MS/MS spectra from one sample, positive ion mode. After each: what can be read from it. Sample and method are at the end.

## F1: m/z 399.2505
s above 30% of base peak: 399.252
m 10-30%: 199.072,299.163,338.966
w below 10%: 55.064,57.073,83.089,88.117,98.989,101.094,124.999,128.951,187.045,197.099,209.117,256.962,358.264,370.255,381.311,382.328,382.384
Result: Likely Tri(butoxyethyl)phosphate, CCCCOCCOP(=O)(OCCOCCCC)OCCOCCCC or a close isomer (C18H39O7P, [M+H]+). Retention time: 5.4 min.

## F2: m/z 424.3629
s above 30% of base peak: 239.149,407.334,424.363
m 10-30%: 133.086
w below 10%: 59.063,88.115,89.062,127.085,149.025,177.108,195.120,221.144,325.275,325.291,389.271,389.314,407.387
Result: Best ion formula, uncertain: C22H50NO6+. The call may need more than this one scan. Retention time: 5.4 min.
Peak formulas, by exact mass: 239.149 C10H23O6+; 325.275 C20H37O3+ (C2H13NO3 lost); 424.363 C22H50NO6+ (precursor)
Candidates for C22H46O6 [M+NH4]+, with the chance of each: Laureth-5, CCCCCCCCCCCCOCCOCCOCCOCCOCCO: 15%; CCCCCCCCCCC(C)OCCOCCOCCOCCOCCO: 13%; CCCCCCCCCC(CC)OCCOCCOCCOCCOCCO: 6%; not listed: 66%

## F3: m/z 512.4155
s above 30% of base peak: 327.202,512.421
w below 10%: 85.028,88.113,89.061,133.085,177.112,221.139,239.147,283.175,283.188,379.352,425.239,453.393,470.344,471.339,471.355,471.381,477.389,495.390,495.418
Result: Precursor loses NH3 to 495.390. Low-mass fragments fit 89.061 C4H9O2+, 88.113 C5H14N+, 85.028 C4H5O2+. Retention time: 5.4 min.

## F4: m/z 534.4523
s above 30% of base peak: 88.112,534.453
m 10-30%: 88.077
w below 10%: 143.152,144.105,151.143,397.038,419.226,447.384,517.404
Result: Tentative formulas, best first: C33H60NO4+ (score 0.66, explains 60%). Under C33H60NO4+: assigned ions: 88.112 C5H14N+, 88.077 C4H10NO+. Retention time: 5.4 min.

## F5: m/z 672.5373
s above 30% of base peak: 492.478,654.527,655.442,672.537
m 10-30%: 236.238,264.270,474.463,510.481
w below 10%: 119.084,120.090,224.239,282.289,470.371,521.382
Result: Probably HexCer 32:1;O2, C38H73NO8, as [M+H]+. Retention time: 5.5 min.
Peak formulas, by exact mass: 224.239 C15H30N+; 236.238 C16H30N+; 264.270 C18H34N+; 492.478 C32H62NO2+; 510.481 C36H62O+•; 654.527 C38H72NO7+ (H2O lost); 672.537 C38H74NO8+ (precursor)

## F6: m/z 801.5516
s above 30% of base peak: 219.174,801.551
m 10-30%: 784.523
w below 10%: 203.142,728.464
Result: Tentatively Irganox 3114, CC(C)(C)c1cc(Cn2c(=O)n(Cc3cc(C(C)(C)C)c(O)c(C(C)(C)C)c3)c(=O)n(Cc3cc(C(C)(C)C)c(O)c(C(C)(C)C)c3)c2=O)cc(C(C)(C)C)c1O (C48H69N3O6, [M+NH4]+). Retention time: 5.5 min.
Peak formulas, by exact mass: 219.174 C15H23O+; 784.523 C48H70N3O6+ (NH3 lost); 801.551 C48H73N4O6+ (precursor)
Candidates for C48H69N3O6 [M+NH4]+, with the chance of each: Irganox 3114, CC(C)(C)c1cc(Cn2c(=O)n(Cc3cc(C(C)(C)C)c(O)c(C(C)(C)C)c3)c(=O)n(Cc3cc(C(C)(C)C)c(O)c(C(C)(C)C)c3)c2=O)cc(C(C)(C)C)c1O: 65%; not listed: 35%

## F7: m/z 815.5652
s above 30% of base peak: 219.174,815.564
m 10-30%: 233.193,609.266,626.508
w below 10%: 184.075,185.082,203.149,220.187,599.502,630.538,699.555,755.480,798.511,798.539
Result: Best ion formula, uncertain: C44H81NO10P+. Retention time: 5.5 min.

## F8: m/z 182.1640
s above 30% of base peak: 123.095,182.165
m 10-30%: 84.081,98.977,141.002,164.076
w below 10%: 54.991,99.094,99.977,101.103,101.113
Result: Best ion formula, uncertain: C10H20N3+. The call may need more than this one scan. Retention time: 5.5 min.

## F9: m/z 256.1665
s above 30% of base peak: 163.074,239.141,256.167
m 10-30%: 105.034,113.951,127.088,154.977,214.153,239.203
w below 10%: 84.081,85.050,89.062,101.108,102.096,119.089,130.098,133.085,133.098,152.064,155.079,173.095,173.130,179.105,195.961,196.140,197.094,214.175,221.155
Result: Precursor loses NH3 to 239.141. Low-mass fragments fit 84.081 C5H10N+. Retention time: 5.5 min.

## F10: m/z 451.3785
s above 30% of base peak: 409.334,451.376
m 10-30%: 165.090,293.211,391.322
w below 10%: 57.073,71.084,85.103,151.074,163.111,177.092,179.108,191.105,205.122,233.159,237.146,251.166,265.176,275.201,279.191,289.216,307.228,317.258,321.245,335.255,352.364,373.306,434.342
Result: Precursor loses C3H6 to 409.334. Tentative formulas, best first: C28H51O4+ (score 0.76, explains 53%). If right, neutral C28H50O4, [M+H]+. Under C28H51O4+: fragment formulas: 409.334 C25H45O4+, 391.322 C25H43O3+, 307.228 C19H31O3+, 293.211 C18H29O3+, 251.166 C15H23O3+, 205.122 C13H17O2+, 179.108 C11H15O2+, 177.092 C11H13O2+, 165.090 C10H13O2+. Retention time: 5.5 min.

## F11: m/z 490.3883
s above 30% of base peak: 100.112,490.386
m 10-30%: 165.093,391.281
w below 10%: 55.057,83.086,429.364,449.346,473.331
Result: Low-mass fragments fit 100.112 C6H14N+, 83.086 C6H11+. Retention time: 5.5 min.

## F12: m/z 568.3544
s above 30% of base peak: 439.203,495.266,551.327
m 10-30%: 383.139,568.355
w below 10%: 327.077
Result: C34H51NO4P+; most likely C34H47O4P as [M+NH4]+. No structure assigned. Retention time: 5.6 min.
Peak formulas, by exact mass: 327.077 C18H16O4P+; 383.139 C22H24O4P+; 439.203 C26H32O4P+; 495.266 C30H40O4P+ (C4H11N lost); 551.327 C34H48O4P+ (NH3 lost); 568.355 C34H51NO4P+ (precursor)
Candidates for C34H47O4P [M+NH4]+, with the chance of each: bis(2,4-ditert-butylphenyl) phenyl phosphate, CC(C)(C)c1ccc(OP(=O)(Oc2ccccc2)Oc2ccc(C(C)(C)C)cc2C(C)(C)C)c(C(C)(C)C)c1: 22%; CC(C)(C)c1ccc(OP(=O)(Oc2ccc(C(C)(C)C)cc2)Oc2ccc(C(C)(C)C)cc2C(C)(C)C)cc1 (in silico): 12%; not listed: 66%

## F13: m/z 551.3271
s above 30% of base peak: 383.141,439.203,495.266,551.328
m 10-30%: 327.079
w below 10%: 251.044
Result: Tentatively bis(2,4-ditert-butylphenyl) phenyl phosphate, CC(C)(C)c1ccc(OP(=O)(Oc2ccccc2)Oc2ccc(C(C)(C)C)cc2C(C)(C)C)c(C(C)(C)C)c1 (C34H47O4P, [M+H]+). Retention time: 5.6 min.
Peak formulas, by exact mass: 327.079 C18H16O4P+; 383.141 C22H24O4P+; 439.203 C26H32O4P+; 495.266 C30H40O4P+ (C4H8 lost); 551.328 C34H48O4P+ (precursor)
Candidates for C34H47O4P [M+H]+, with the chance of each: bis(2,4-ditert-butylphenyl) phenyl phosphate, CC(C)(C)c1ccc(OP(=O)(Oc2ccccc2)Oc2ccc(C(C)(C)C)cc2C(C)(C)C)c(C(C)(C)C)c1: 55%; not listed: 45%

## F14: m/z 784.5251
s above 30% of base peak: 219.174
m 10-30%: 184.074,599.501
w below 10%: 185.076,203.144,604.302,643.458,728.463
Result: C48H70N3O6+; most likely C48H69N3O6 as [M+H]+. No structure assigned. Class: Benzene and substituted derivatives. Retention time: 5.6 min.
Peak formulas, by exact mass: 184.074 C9H12O4+•; 219.174 C15H23O+
Candidates for C48H69N3O6 [M+H]+, with the chance of each: Irganox 3114, CC(C)(C)c1cc(Cn2c(=O)n(Cc3cc(C(C)(C)C)c(O)c(C(C)(C)C)c3)c(=O)n(Cc3cc(C(C)(C)C)c(O)c(C(C)(C)C)c3)c2=O)cc(C(C)(C)C)c1O: 30%; not listed: 70%

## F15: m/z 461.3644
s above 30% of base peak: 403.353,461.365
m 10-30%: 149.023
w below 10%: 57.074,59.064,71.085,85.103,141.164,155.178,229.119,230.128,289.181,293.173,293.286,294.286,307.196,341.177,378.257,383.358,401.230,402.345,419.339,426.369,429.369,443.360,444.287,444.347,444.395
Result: Low-mass fragments fit 141.164 C10H21+, 71.085 C5H11+. Retention time: 5.7 min.

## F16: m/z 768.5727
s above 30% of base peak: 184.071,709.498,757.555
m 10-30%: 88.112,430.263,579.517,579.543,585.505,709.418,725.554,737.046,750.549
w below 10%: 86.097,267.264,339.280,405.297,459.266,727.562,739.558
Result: Precursor loses C3H9N to 709.498. Low-mass fragments fit 88.112 C5H14N+. Retention time: 5.9 min.

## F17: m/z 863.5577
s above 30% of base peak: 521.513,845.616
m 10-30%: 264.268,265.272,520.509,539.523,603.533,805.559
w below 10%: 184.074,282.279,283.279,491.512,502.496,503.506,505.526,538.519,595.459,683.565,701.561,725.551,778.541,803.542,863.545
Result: Best ion formula, uncertain: C45H84O13P+. Retention time: 5.9 min.

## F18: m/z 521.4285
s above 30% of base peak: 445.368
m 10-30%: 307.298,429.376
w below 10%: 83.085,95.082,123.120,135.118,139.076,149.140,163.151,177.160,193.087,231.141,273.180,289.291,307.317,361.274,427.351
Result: Low-mass fragments fit 149.140 C5H17N4O+. Tentative formulas, best first: C31H57N2O4+ (score 0.09, explains 58%). Retention time: 5.9 min.

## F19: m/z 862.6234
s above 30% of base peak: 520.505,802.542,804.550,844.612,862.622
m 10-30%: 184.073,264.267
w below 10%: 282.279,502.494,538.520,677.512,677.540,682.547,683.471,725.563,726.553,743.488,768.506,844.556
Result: A weak lead: Hex2Cer 34:1;O2, C46H87NO13, [M+H]+. Retention time: 5.9 min.
Peak formulas, by exact mass: 184.073 C9H12O4+•; 264.267 C18H34N+; 538.520 C34H68NO3+; 802.542 C43H78O13+•; 804.550 C42H78NO13+ (C4H10 lost); 844.612 C46H86NO12+ (H2O lost); 862.622 C46H88NO13+ (precursor)

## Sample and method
Sample origin: Homo sapiens
Sample: material: postmortem serum; clinical group: Sudden Infant Death Syndrome; method: positive mode
Title: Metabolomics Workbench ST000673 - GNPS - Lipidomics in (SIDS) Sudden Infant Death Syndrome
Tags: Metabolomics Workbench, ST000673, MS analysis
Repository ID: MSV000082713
